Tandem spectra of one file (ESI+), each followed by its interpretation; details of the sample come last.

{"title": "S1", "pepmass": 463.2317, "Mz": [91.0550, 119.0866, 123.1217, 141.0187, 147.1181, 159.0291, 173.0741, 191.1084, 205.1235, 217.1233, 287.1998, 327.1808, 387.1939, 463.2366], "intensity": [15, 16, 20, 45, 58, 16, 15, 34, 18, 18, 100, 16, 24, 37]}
Composition C25H35O8+; not identified further. A better scan would help confirm this. Elutes at 5.0 min.

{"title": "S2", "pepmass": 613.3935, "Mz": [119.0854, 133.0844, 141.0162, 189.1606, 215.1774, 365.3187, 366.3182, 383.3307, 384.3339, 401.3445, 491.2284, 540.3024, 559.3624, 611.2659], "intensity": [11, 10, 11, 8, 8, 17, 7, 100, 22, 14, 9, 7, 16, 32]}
C33H57O10+; most likely C33H56O10 as [M+H]+. No structure assigned. Class: Steroids and steroid derivatives. A better scan would help confirm this. Confidence 0.85. Elutes at 5.0 min.
Peaks: m/z 119.0854 C9H11+; m/z 383.3307 C27H43O+; m/z 559.3624 C33H51O7+ loss of 3 H2O

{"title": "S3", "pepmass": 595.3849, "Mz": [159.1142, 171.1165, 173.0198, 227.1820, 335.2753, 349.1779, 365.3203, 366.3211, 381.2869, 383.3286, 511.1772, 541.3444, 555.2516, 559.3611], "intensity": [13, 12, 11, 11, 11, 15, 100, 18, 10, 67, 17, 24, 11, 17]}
Ion formula probably C33H55O9+. Class: Steroids and steroid derivatives. Confidence 0.75. Elutes at 5.0 min.
Ranked candidates for C33H56O10 [M+H-H2O]+: cholestane-3,7,12,25-tetrol-3-glucuronide, CC(CCCC(C)(C)O)C1CCC2C3C(O)CC4CC(OC5OC(C(=O)O)C(O)C(O)C5O)CCC4(C)C3CC(O)C12C, p=0.15; none of these, p=0.85
Peaks: m/z 171.1165 C13H15+; m/z 365.3203 C27H41+; m/z 383.3286 C27H43O+; m/z 559.3611 C33H51O7+ loss of 2 H2O

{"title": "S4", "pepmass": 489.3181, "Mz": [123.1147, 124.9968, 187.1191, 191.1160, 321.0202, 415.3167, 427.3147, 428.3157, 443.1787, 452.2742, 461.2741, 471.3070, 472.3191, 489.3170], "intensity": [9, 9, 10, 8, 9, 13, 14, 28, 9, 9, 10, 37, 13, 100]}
Ion formula probably C27H46NaO6+. Elutes at 5.1 min.

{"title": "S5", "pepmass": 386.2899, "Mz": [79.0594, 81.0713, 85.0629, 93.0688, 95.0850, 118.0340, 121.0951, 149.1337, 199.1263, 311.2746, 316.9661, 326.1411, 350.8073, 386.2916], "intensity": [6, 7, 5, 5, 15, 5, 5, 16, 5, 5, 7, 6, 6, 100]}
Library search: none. Formula: undetermined. Low-mass fragments fit 95.0850 C7H11+. Elutes at 5.4 min.

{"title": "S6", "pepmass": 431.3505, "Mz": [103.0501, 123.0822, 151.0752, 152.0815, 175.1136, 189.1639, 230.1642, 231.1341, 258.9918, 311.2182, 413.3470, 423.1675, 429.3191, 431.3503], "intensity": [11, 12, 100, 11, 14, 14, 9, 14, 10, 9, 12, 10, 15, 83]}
Ion formula probably C28H47O3+. A better scan would help confirm this. Confidence 0.76. Elutes at 5.7 min.
Peaks: m/z 151.0752 C9H11O2+; m/z 189.1639 C14H21+; m/z 431.3503 C28H47O3+ precursor

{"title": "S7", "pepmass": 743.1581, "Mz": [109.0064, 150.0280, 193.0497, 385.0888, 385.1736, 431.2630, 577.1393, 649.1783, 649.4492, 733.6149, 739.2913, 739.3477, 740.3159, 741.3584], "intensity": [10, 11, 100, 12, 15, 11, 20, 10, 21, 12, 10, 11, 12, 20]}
Ion formula probably C38H31O16+. A better scan would help confirm this. Elutes at 5.8 min.

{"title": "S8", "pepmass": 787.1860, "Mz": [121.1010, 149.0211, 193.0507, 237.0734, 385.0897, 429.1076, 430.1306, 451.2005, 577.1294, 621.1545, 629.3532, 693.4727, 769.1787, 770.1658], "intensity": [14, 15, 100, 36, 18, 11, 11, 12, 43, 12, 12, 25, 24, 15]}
Ion formula probably C40H35O17+. Elutes at 5.8 min.

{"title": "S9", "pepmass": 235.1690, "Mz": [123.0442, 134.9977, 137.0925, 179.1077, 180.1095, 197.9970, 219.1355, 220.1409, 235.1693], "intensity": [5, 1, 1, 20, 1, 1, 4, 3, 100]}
Composition C15H23O2+; not identified further. A better scan would help confirm this. Elutes at 6.0 min.

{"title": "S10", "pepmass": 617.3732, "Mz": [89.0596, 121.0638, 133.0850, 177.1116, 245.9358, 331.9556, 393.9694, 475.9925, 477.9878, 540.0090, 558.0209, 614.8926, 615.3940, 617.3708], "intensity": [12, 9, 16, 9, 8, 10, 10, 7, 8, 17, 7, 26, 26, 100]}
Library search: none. Formula: undetermined. Low-mass fragments fit 89.0596 C4H9O2+. Often a marker: 89.0596 (polyethylene glycol unit); isomers are possible. Elutes at 6.3 min.

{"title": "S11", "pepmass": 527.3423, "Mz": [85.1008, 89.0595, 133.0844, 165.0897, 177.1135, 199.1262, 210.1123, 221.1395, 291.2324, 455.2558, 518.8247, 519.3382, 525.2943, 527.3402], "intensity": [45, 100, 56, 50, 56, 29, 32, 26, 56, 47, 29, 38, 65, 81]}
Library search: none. Formula: undetermined. Low-mass fragments fit 89.0595 C4H9O2+, 85.1008 C6H13+. Often a marker: 89.0595 (polyethylene glycol unit); isomers are possible. Elutes at 6.4 min.

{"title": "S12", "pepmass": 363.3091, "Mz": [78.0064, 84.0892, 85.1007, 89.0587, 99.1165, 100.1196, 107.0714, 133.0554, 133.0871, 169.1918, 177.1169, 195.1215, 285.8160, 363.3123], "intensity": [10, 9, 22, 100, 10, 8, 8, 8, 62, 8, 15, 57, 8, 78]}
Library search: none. Formula: undetermined. Low-mass fragments fit 99.1165 C7H15+, 89.0587 C4H9O2+, 85.1007 C6H13+. Often a marker: 89.0587 (polyethylene glycol unit); isomers are possible. Elutes at 6.7 min.

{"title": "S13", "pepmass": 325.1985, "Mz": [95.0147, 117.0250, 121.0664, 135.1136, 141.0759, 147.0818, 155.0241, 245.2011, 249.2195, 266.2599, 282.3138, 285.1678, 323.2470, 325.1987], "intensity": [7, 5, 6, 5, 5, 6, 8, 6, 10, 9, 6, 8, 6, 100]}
Composition C16H30NaO5+; not identified further. This ion alone may not settle the call. Elutes at 6.8 min.

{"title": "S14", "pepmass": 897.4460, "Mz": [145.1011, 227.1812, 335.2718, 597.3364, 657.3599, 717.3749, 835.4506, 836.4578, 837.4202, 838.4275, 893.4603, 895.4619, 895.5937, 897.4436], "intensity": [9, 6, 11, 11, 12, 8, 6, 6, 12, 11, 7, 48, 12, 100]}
Ion formula probably C43H70NaO18+. A better scan would help confirm this. Elutes at 6.8 min.

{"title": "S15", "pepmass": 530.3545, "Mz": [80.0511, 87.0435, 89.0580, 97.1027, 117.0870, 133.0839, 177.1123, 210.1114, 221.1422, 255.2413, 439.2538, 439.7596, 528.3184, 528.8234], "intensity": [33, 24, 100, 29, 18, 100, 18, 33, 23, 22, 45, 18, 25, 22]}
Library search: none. Formula: undetermined. Low-mass fragments fit 87.0435 C4H7O2+. Elutes at 6.8 min.

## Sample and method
Sample origin: Homo sapiens
Mass spectrometer: maXis impact HD
Preparation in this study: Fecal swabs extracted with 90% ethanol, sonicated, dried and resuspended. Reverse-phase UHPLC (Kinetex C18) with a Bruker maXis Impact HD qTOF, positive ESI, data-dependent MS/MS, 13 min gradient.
Material: stool (fecal swab)
Extract: 90% ethanol-water
Method: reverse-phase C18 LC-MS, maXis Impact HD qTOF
Data set: American Gut Phase 1 - Metabolomics
Repository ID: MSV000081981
